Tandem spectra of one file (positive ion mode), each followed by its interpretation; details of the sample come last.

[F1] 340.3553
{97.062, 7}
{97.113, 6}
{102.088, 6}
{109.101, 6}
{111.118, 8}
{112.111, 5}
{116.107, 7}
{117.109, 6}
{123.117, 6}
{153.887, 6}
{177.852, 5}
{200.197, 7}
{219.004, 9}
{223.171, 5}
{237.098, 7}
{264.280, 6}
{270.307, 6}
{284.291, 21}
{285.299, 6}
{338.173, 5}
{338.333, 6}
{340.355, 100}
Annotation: Mass differences fit C4H8 to 284.291. The ion is C22H46NO+. A better scan would help confirm this. Elutes at 9.2 min.

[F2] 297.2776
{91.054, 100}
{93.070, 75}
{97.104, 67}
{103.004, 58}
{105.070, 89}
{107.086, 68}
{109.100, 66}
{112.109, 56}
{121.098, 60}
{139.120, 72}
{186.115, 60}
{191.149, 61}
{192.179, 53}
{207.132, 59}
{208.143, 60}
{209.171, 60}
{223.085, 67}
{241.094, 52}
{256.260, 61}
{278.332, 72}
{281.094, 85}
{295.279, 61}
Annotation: The ion is C19H37O2+. A better scan would help confirm this. Much of the strong signal is not assigned to this ion. Elutes at 9.3 min.

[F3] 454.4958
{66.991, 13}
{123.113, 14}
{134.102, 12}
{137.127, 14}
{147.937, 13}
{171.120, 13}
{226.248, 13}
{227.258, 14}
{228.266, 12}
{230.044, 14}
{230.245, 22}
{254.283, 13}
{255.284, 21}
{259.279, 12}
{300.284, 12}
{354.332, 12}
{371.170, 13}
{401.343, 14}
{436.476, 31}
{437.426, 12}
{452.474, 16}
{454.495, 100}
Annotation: Best ion formula, uncertain: C30H64NO+. A better scan would help confirm this. Much of the strong signal is not assigned to this ion. Elutes at 9.3 min.

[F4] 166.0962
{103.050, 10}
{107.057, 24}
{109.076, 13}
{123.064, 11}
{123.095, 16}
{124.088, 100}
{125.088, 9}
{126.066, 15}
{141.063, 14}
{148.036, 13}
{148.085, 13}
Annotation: Mass differences fit H2O to 148.085. Best ion formula, uncertain: C8H12N3O+. A better scan would help confirm this. Elutes at 9.5 min.

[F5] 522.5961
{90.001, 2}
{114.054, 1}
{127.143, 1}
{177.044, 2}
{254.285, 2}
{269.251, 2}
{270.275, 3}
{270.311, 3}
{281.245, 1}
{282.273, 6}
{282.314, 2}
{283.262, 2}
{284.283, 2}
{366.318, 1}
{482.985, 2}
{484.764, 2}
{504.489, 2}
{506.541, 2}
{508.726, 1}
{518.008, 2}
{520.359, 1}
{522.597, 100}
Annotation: Best ion formula, uncertain: C36H76N+. Elutes at 9.7 min.

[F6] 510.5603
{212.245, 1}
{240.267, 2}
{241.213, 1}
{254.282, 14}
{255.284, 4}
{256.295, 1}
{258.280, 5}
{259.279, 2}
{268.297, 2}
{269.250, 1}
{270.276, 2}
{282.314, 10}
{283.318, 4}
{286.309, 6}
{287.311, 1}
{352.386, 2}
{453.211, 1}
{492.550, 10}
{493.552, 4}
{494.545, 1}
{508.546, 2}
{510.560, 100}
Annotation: Mass differences fit H2O to 492.550. The ion is C34H72NO+. Elutes at 9.8 min.

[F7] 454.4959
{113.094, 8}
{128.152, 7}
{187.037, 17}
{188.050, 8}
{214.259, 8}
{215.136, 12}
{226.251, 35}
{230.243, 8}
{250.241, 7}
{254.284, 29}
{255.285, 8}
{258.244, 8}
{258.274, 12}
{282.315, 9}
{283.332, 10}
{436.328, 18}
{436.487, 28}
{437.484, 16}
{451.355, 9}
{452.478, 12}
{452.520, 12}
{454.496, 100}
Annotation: Best ion formula, uncertain: C30H64NO+. A better scan would help confirm this. Elutes at 9.8 min.

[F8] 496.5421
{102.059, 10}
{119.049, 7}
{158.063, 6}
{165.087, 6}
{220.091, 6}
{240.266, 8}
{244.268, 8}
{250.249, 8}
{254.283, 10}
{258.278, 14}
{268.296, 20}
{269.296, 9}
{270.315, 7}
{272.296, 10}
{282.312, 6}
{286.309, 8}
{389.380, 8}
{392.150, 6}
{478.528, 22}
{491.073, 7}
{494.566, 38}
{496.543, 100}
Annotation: Best ion formula, uncertain: C33H70NO+. A better scan would help confirm this. Elutes at 9.8 min.

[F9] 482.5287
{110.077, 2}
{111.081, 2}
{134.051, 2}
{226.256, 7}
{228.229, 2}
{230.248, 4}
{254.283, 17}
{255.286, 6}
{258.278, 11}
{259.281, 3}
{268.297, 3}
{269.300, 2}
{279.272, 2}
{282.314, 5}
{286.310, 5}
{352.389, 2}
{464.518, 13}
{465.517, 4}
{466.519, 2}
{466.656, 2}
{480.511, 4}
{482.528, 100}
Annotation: Mass differences fit H2O to 464.518. Ion C32H68NO+, likely [M+H]+ of C32H67NO; structure open. Class: Organonitrogen compounds. A better scan would help confirm this. Elutes at 9.8 min.
Chance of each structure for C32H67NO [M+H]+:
- 0.24 N-hexadecylhexadecan-1-amine oxide, CCCCCCCCCCCCCCCC[NH+]([O-])CCCCCCCCCCCCCCCC
- 0.76 other

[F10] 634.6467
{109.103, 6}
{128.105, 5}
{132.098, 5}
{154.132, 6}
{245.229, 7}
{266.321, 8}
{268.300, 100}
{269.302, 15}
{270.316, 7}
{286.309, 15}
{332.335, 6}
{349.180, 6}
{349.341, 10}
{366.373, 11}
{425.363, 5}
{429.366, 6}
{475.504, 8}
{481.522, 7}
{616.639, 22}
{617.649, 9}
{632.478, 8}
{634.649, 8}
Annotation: Best ion formula, uncertain: C42H84NO2+. Elutes at 9.8 min.

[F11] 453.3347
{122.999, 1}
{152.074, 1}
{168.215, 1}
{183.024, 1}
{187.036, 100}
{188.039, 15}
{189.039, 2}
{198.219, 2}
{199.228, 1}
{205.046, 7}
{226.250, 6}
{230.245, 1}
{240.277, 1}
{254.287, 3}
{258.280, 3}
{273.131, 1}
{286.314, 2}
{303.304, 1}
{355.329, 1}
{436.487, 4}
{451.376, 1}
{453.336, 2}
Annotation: Best ion formula, uncertain: C30H45O3+. A better scan would help confirm this. Much of the strong signal is not assigned to this ion. Elutes at 9.9 min.

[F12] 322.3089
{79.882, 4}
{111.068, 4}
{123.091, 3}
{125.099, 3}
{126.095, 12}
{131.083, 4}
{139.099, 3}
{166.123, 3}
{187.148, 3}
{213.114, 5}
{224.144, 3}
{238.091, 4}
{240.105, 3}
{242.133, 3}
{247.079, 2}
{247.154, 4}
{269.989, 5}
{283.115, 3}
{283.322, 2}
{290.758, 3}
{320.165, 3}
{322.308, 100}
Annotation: Small ions: 166.123 C10H16NO+. No formula scored well. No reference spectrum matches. Elutes at 10.0 min.

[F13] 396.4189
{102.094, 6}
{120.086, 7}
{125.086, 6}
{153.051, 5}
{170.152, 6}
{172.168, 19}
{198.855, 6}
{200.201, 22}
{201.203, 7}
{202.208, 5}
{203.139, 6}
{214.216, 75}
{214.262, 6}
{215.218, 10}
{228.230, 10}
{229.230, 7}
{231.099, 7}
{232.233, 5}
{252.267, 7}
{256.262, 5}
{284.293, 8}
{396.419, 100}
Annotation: Ion C26H54NO+, likely [M+H]+ of C26H53NO; structure open. Class: Fatty Acyls. Elutes at 10.1 min.
Chance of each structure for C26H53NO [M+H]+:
- 0.38 N-tridecyltridecanamide, CCCCCCCCCCCCCNC(=O)CCCCCCCCCCCC
- 0.06 N-tetradecyldodecanamide, CCCCCCCCCCCCCCNC(=O)CCCCCCCCCCC
- 0.03 11-methyl-N-(11-methyldodecyl)dodecanamide, CC(C)CCCCCCCCCCNC(=O)CCCCCCCCCC(C)C
- 0.53 other

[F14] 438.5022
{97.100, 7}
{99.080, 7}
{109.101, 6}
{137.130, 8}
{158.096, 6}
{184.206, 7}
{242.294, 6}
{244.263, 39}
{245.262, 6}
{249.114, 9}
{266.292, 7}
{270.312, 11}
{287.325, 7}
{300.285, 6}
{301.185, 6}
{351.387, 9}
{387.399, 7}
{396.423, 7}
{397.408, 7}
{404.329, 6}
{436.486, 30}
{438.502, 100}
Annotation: Best ion formula, uncertain: C30H64N+. A better scan would help confirm this. Elutes at 10.1 min.

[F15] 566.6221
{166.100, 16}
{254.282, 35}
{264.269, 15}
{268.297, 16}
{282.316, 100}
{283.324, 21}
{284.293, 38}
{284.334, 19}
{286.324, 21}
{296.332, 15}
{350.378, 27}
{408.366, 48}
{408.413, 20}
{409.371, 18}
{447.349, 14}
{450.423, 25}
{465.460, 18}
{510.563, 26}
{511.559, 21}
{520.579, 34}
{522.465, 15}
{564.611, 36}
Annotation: Mass differences fit C2H6O to 520.579. Best ion formula, uncertain: C38H80NO+. Much of the strong signal is not assigned to this ion. Elutes at 10.5 min.

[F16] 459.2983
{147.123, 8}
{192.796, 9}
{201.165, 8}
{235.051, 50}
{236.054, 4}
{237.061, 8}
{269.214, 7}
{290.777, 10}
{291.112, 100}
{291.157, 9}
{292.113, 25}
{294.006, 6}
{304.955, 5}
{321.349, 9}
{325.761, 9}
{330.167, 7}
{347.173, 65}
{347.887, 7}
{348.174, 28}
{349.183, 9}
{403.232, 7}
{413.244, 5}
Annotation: Small ions: 147.123 C5H15N4O+. No formula scored well. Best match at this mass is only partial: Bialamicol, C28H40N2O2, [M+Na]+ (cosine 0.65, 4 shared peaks). Elutes at 10.5 min.

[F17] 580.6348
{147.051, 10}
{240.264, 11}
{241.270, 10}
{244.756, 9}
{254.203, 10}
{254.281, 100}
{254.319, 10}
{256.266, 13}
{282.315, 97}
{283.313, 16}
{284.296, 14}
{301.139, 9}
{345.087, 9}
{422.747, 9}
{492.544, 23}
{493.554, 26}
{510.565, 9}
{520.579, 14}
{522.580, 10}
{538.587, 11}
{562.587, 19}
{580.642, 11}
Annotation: Mass differences fit C3H6 to 538.587. Best ion formula, uncertain: C39H82NO+. A better scan would help confirm this. Much of the strong signal is not assigned to this ion. Elutes at 10.7 min.

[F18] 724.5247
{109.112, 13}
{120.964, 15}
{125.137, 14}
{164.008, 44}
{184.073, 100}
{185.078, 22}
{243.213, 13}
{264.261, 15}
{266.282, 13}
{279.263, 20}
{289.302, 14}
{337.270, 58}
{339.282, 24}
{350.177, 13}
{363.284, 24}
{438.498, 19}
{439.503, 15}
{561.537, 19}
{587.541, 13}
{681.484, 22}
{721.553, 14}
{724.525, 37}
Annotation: The ion is C41H75NO7P+. A better scan would help confirm this. Elutes at 10.8 min.

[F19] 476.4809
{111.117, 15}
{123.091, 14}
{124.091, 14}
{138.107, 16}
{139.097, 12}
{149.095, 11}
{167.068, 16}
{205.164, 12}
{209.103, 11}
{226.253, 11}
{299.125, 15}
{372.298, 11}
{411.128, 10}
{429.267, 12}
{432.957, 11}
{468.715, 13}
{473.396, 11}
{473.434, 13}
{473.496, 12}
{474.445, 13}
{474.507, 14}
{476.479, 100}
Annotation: Best ion formula, uncertain: C30H63NNaO+. This ion alone may not settle the call. Much of the strong signal is not assigned to this ion. Elutes at 10.8 min.

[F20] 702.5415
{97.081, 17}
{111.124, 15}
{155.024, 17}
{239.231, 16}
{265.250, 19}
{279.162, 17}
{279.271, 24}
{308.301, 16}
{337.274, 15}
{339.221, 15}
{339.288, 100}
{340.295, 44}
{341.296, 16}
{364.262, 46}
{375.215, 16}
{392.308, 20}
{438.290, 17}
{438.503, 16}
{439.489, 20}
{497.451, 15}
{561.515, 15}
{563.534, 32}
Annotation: Tentatively the lipid PE O-34:2 (C39H76NO7P, [M+H]+). Elutes at 10.8 min.

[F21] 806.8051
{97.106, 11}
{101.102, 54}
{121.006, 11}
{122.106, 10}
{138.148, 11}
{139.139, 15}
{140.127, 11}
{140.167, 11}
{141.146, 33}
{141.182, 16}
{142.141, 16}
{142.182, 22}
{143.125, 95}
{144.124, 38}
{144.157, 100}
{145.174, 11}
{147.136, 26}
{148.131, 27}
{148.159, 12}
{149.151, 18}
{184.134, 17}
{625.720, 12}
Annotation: No formula scored well. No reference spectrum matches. Elutes at 11.0 min.

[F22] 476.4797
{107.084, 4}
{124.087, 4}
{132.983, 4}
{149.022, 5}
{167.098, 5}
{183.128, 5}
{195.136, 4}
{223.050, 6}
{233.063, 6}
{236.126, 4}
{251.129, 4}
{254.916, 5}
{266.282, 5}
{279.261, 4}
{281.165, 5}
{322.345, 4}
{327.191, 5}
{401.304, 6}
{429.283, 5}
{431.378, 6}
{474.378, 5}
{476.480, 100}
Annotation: Best ion formula, uncertain: C30H63NNaO+. This ion alone may not settle the call. Elutes at 11.1 min.

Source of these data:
Organism listed for the study: Pseudomonas aeruginosa group
Acquired on: maXis
Run details: health: cystic fibrosis; material: sputum (uncultured)
Project: WinCF pH Experiments
